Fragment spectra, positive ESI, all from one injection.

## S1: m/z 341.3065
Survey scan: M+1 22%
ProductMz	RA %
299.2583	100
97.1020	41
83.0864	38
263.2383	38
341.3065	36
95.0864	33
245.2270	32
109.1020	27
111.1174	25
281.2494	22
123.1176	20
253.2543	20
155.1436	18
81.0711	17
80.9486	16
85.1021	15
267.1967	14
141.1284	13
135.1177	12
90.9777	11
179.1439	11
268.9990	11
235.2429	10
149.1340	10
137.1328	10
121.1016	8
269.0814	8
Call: Ion C21H41O3+, likely [M+H]+ of C21H40O3; structure open. Confidence 0.83. Elutes at 5.0 min. Energy setting: 25.
Peak assignments: 81.0711 C6H9+; 83.0864 C6H11+; 85.1021 C6H13+; 95.0864 C7H11+; 97.1020 C7H13+; 109.1020 C8H13+; 111.1174 C8H15+; 121.1016 C9H13+; 123.1176 C9H15+; 135.1177 C10H15+; 137.1328 C10H17+; 141.1284 C9H17O+; 149.1340 C11H17+; 155.1436 C10H19O+; 179.1439 C12H19O+; 253.2543 C17H33O+ (C4H8O2 lost); 263.2383 C18H31O+ (C3H10O2 lost); 281.2494 C18H33O2+ (C3H8O lost); 341.3065 C21H41O3+ precursor

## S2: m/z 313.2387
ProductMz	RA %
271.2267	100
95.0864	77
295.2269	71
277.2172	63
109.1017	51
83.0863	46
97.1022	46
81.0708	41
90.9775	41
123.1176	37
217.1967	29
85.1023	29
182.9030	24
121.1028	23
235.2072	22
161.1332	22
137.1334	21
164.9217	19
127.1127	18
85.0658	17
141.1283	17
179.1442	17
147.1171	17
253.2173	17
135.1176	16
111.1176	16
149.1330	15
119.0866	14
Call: Composition C18H33O4+; not identified further. Confidence 0.97. The spectrum may be mixed. Elutes at 5.0 min. Energy setting: 25.
Peak assignments: 81.0708 C6H9+; 83.0863 C6H11+; 85.0658 C5H9O+; 85.1023 C6H13+; 95.0864 C7H11+; 97.1022 C7H13+; 109.1017 C8H13+; 111.1176 C8H15+; 119.0866 C9H11+; 121.1028 C9H13+; 123.1176 C9H15+; 127.1127 C8H15O+; 135.1176 C10H15+; 137.1334 C10H17+; 141.1283 C9H17O+; 147.1171 C11H15+; 149.1330 C11H17+; 161.1332 C12H17+; 179.1442 C12H19O+; 217.1967 C16H25+ (C2H8O4 lost); 235.2072 C16H27O+ (C2H6O3 lost); 253.2173 C16H29O2+ (C2H4O2 lost)

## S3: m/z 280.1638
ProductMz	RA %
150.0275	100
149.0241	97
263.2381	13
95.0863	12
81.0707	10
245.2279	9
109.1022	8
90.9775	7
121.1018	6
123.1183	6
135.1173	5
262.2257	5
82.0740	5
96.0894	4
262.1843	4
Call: Composition C16H23O4+; not identified further. The selected precursor is its M+1 isotope peak. The spectrum may be mixed. Elutes at 5.2 min. Energy setting: 25.

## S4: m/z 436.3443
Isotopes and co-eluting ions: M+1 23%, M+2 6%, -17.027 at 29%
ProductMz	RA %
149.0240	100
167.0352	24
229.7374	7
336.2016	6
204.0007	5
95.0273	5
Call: Best ion formula, uncertain: C26H46NO4+. Class: Benzene and substituted derivatives. Confidence 0.82. Elutes at 5.0 min. Energy setting: 25.
Candidates for C26H42O4 [M+NH4]+, with the chance of each: 16% Dinonyl phthalate, CCCCCCCCCOC(=O)c1ccccc1C(=O)OCCCCCCCCC; 9% 2-octadecoxycarbonylbenzoic acid, CCCCCCCCCCCCCCCCCCOC(=O)c1ccccc1C(=O)O; 6% Octyl decyl phthalate, CCCCCCCCCCOC(=O)c1ccccc1C(=O)OCCCCCCCC; 5% bis(2-ethylheptyl) benzene-1,2-dicarboxylate, CCCCCC(CC)COC(=O)c1ccccc1C(=O)OCC(CC)CCCCC; 4% 2-(11-methylheptadecoxycarbonyl)benzoic acid, CCCCCCC(C)CCCCCCCCCCOC(=O)c1ccccc1C(=O)O; 60% other
Peak assignments: 149.0240 C8H5O3+; 167.0352 C8H7O4+

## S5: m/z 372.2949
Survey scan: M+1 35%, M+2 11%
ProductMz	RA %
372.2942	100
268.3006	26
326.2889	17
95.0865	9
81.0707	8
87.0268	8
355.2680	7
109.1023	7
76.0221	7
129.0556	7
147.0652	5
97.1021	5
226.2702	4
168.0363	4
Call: Ion C21H42NO2S+, likely [M+H]+ of C21H41NO2S; structure open. Elutes at 5.1 min. Energy setting: 25.

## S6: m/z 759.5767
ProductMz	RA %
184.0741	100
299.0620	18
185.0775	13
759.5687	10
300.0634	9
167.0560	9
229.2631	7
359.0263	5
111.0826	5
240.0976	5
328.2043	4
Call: Probably PC 34:2, C42H80NO8P, as [M+H]+. The selected precursor is its M+1 isotope peak. Confidence 0.83. Elutes at 5.1 min. Energy setting: 25.

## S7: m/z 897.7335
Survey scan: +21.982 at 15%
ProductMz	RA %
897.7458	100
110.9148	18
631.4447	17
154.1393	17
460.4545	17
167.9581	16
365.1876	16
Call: Composition C55H102KO6+; not identified further. Another ion of the same compound would help confirm this. Elutes at 5.0 min. Energy setting: 25.

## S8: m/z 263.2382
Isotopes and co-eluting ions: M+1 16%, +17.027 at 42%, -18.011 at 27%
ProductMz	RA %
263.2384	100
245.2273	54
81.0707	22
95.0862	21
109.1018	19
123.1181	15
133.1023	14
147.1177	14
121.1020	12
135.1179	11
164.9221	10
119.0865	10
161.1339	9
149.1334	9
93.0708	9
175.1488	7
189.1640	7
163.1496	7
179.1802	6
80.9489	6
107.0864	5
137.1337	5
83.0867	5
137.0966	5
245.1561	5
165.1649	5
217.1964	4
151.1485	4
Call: Composition C18H31O+; not identified further. Class: Fatty Acyls. Confidence 1.00. Elutes at 5.0 min. Energy setting: 25.
Peak assignments: 81.0707 C6H9+; 83.0867 C6H11+; 93.0708 C7H9+; 95.0862 C7H11+; 107.0864 C8H11+; 109.1018 C8H13+; 119.0865 C9H11+; 121.1020 C9H13+; 123.1181 C9H15+; 133.1023 C10H13+; 135.1179 C10H15+; 137.0966 C9H13O+; 137.1337 C10H17+; 147.1177 C11H15+; 149.1334 C11H17+; 151.1485 C11H19+; 161.1339 C12H17+; 163.1496 C12H19+; 165.1649 C12H21+ (C6H10O lost); 175.1488 C13H19+ (C5H12O lost); 179.1802 C13H23+ (C5H8O lost); 217.1964 C16H25+ (C2H6O lost); 263.2384 C18H31O+ precursor

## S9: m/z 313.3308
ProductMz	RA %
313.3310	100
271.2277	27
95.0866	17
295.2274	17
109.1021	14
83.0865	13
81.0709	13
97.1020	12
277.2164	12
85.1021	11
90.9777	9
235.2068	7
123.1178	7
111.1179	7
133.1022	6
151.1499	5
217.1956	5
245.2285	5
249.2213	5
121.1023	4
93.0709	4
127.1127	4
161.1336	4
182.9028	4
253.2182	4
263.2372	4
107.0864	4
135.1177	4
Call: Best ion formula, uncertain: C20H42NO+. The selected precursor is its M+1 isotope peak. Confidence 0.70. The spectrum may be mixed. Elutes at 5.0 min. Energy setting: 25.

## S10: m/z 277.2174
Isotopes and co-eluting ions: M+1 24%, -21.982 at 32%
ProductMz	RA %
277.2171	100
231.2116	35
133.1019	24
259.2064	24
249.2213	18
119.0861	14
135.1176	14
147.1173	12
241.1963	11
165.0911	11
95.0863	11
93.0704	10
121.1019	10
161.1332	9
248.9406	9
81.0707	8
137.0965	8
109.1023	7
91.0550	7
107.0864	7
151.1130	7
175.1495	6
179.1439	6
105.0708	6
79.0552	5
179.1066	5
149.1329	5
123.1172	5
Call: Composition C18H29O2+; not identified further. Confidence 1.00. Elutes at 5.0 min. Energy setting: 25.
Peak assignments: 79.0552 C6H7+; 81.0707 C6H9+; 91.0550 C7H7+; 93.0704 C7H9+; 95.0863 C7H11+; 105.0708 C8H9+; 107.0864 C8H11+; 109.1023 C8H13+; 119.0861 C9H11+; 121.1019 C9H13+; 123.1172 C9H15+; 133.1019 C10H13+; 135.1176 C10H15+; 137.0965 C9H13O+; 147.1173 C11H15+; 149.1329 C11H17+; 151.1130 C10H15O+; 161.1332 C12H17+; 175.1495 C13H19+; 179.1439 C12H19O+ (C6H10O lost); 241.1963 C18H25+ (2 H2O lost); 277.2171 C18H29O2+ precursor

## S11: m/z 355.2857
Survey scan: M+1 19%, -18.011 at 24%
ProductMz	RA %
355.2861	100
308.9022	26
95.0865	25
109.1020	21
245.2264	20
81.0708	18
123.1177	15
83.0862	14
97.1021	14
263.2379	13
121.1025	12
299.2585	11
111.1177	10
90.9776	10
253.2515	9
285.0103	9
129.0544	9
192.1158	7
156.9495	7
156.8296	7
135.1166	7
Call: Composition C21H39O4+; not identified further. Confidence 0.99. Elutes at 5.2 min. Energy setting: 25.
Peak assignments: 81.0708 C6H9+; 83.0862 C6H11+; 95.0865 C7H11+; 97.1021 C7H13+; 109.1020 C8H13+; 111.1177 C8H15+; 121.1025 C9H13+; 123.1177 C9H15+; 192.1158 C12H16O2+•; 355.2861 C21H39O4+ precursor

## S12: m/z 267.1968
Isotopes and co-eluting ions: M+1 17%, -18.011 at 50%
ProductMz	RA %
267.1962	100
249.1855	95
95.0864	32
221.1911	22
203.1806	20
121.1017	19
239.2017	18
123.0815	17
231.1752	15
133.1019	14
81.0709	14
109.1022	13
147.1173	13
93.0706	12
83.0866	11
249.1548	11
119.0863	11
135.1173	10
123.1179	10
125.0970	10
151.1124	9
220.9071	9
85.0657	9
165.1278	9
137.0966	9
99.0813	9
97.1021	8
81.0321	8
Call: Composition C16H27O3+; not identified further. Confidence 1.00. Elutes at 5.3 min. Energy setting: 25.
Peak assignments: 81.0709 C6H9+; 83.0866 C6H11+; 85.0657 C5H9O+; 93.0706 C7H9+; 95.0864 C7H11+; 97.1021 C7H13+; 99.0813 C6H11O+; 109.1022 C8H13+; 119.0863 C9H11+; 121.1017 C9H13+; 123.0815 C8H11O+; 123.1179 C9H15+; 125.0970 C8H13O+; 133.1019 C10H13+; 135.1173 C10H15+; 137.0966 C9H13O+; 147.1173 C11H15+; 151.1124 C10H15O+; 165.1278 C11H17O+; 203.1806 C15H23+ (CH2O2 + H2O lost); 221.1911 C15H25O+ (CH2O2 lost); 239.2017 C15H27O2+ (CO lost); 267.1962 C16H27O3+ precursor

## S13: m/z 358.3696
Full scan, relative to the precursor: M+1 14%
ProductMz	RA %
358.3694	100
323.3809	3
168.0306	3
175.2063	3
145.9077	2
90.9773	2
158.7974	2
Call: Best ion formula, uncertain: C22H48NO2+. Elutes at 5.2 min. Energy setting: 25.

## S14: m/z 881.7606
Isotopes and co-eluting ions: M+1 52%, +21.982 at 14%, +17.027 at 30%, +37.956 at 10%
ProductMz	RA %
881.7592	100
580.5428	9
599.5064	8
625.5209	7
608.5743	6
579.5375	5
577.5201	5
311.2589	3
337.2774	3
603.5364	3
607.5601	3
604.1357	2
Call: Composition C55H102NaO6+; not identified further. Class: Glycerolipids. Confidence 0.94. Elutes at 5.0 min. Energy setting: 25.
Peak assignments: 311.2589 C17H36NaO3+; 337.2774 C21H37O3+; 577.5201 C35H70NaO4+; 603.5364 C37H72NaO4+; 625.5209 C39H70NaO4+; 881.7592 C55H102NaO6+ precursor

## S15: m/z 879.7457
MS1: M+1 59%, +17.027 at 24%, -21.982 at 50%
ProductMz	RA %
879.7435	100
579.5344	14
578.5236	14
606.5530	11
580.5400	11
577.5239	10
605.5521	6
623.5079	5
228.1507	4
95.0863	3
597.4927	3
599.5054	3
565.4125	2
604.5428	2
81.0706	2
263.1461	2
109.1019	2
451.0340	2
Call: Composition C55H100NaO6+; not identified further. This scan alone may not settle the call. Elutes at 5.1 min. Energy setting: 25.

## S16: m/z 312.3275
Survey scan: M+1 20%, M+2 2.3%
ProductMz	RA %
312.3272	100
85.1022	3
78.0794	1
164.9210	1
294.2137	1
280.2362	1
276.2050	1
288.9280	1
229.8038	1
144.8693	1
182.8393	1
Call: Best ion formula, uncertain: C20H42NO+. Elutes at 5.0 min. Energy setting: 25.

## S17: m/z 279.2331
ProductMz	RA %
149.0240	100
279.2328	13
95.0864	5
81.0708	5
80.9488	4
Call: Composition C18H31O2+; not identified further. Some main peaks are unassigned, so the spectrum may be mixed. The spectrum may be mixed. Elutes at 5.0 min. Energy setting: 25.

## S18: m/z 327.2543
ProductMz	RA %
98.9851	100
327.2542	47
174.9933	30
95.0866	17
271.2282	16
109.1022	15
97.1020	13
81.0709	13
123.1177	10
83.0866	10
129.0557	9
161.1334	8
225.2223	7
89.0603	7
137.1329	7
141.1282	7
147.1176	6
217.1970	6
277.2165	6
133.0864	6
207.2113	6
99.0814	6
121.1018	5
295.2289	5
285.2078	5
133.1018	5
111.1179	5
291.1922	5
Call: Composition C19H35O4+; not identified further. This scan alone may not settle the call. The spectrum may be mixed. Elutes at 5.1 min. Energy setting: 25.

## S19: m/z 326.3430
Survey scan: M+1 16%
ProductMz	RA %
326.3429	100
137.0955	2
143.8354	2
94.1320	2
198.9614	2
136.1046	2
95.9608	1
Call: Best ion formula, uncertain: C21H44NO+. This scan alone may not settle the call. Elutes at 5.1 min. Energy setting: 25.

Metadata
Organism or sample type: Mus musculus
MS platform: Thermo Q Exactive Plus Orbitrap
Material: liver
Method: positive mode, reversed phase C18
Treatment: high-fat diet
Genotype: wild type
Time: 16 weeks
This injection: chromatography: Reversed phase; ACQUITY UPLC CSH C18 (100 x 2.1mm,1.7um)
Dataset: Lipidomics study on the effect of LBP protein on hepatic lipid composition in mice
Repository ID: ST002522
